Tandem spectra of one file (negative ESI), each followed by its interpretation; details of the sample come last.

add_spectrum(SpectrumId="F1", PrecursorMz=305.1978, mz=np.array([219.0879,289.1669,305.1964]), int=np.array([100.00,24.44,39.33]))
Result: Tentative composition C15H29O6-. A better scan would help confirm this. tR 8.7 min.
Assigned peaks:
  m/z 305.1964 C15H29O6- (precursor)
  m/z 289.1669 C14H25O6- (CH4 lost)
  m/z 219.0879 C9H15O6- (C6H14 lost)

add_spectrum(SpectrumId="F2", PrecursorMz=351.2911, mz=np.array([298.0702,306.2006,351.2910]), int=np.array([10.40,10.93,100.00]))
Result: Tentative composition C22H39O3-. A better scan would help confirm this. tR 8.7 min.

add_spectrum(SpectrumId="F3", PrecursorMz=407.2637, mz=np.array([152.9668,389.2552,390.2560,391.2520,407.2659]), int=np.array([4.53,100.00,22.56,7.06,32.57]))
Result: Tentative composition C20H39O8-. A better scan would help confirm this. tR 8.7 min.
Assigned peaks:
  m/z 407.2659 C20H39O8- (precursor)
  m/z 389.2552 C20H37O7- (H2O lost)
  m/z 152.9668 C2HO8-

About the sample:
Acquired on: Bruker timsTOF
Study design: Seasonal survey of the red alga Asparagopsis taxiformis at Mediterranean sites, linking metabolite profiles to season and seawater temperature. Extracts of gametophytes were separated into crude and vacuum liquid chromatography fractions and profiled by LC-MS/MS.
Sample metadata: run type: blank
Project: Seasonal Signatures in Asparagopsis taxiformis (Rhodophyta) Holobiont: Linking Epiphytic Microbial Communities, Metabolite Profiles, and Bioactivity
